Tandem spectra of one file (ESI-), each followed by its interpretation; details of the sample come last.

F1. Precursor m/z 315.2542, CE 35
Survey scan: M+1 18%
strong (>30%): 315.2538 [C18H35O4- (precursor)]
medium (5-30%): 269.2119 [C16H29O3- loss of C2H6O] 271.2065 297.2434 [C18H33O3- loss of H2O] 313.2380
weak (<5%): 59.0136 [C2H3O2-] 60.9590 127.1125 [C8H15O- loss of C10H20O3] 141.1281 [C9H17O- loss of C9H18O3] 143.1078 [C8H15O2- loss of C10H20O2] 161.0768 171.1027 [C9H15O3- loss of C9H20O] 294.0897 303.2325
Assignment: [M-H]- of C18H36O4; a weak lead is 8,10-dihydroxyoctadecanoic acid, CCCCCCCCC(O)CC(O)CCCCCCC(=O)O or something close to it. Likely class: Fatty Acyls. Confidence 0.50. RT = 617 s.
Candidates for C18H36O4 [M-H]-, with the chance of each: 9,10-Dihydroxystearic acid, CCCCCCCCC(O)C(O)CCCCCCCC(=O)O (0.30); 9,18-dihydroxyoctadecanoic acid, O=C(O)CCCCCCCC(O)CCCCCCCCCO (0.12); 8,10-dihydroxyoctadecanoic acid, CCCCCCCCC(O)CC(O)CCCCCCC(=O)O (0.04); CC(O)C(O)CCCCCCCCCCCCCCC(=O)O (in silico) (0.04); CC(O)CCCCCCCC(O)CCCCCCCC(=O)O (in silico) (0.03); not listed (0.47)

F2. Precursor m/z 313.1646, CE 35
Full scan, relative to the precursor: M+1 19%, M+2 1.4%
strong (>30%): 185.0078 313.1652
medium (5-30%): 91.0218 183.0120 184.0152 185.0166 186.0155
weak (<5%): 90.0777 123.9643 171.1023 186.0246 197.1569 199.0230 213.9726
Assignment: Tentative composition C17H27O3S-. The selected precursor is its M+2 isotope peak. RT = 617 s

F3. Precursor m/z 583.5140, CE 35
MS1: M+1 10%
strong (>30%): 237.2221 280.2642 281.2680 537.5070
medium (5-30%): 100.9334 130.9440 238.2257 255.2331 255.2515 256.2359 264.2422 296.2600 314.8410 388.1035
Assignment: Ion formula C35H68NO5-; adduct and structure open. The selected precursor is its M+1 isotope peak. RT = 619 s

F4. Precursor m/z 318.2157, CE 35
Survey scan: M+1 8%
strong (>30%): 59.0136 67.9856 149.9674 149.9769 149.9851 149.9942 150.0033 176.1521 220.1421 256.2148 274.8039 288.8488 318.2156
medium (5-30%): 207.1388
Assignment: Tentative composition C20H29O3-. The selected precursor is its M+1 isotope peak. RT = 619 s

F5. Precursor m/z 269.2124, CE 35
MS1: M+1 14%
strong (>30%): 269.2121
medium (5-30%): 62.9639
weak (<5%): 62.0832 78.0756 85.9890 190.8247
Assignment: Tentative composition C16H29O3-. A better scan would help confirm this. RT = 621 s

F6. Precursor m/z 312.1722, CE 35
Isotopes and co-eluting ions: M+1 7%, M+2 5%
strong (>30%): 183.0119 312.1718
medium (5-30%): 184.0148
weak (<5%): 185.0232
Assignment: C17H27O3S-; most likely C17H28O3S as [M-H]-. No structure assigned. Likely class: Benzene and substituted derivatives. The selected precursor is its M+1 isotope peak. Confidence 0.93. RT = 622 s

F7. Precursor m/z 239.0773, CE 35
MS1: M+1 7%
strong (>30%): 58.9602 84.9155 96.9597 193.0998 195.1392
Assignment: Tentative composition C8H15O8-. Some main peaks are unassigned, so the spectrum may be mixed. RT = 623 s

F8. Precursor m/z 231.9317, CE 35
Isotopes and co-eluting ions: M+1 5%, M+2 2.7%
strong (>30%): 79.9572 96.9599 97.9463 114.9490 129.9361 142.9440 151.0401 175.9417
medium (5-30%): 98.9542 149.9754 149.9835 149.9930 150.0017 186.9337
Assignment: Reads as inorganic or metal-containing ion. Confidence 0.80. RT = 623 s

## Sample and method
Source: Homo sapiens
Mass spectrometer: Thermo Fusion Tribrid Orbitrap
Clinical group: ulcerative colitis
Material: colon biopsy
Treatment: before FMT-AID
Sample: chromatography: Reversed phase; ACQUITY UPLC CSH C18 (100 x 1 mm, 1.7 um); factor: Pre-FMT; sample source: Biopsy
Study: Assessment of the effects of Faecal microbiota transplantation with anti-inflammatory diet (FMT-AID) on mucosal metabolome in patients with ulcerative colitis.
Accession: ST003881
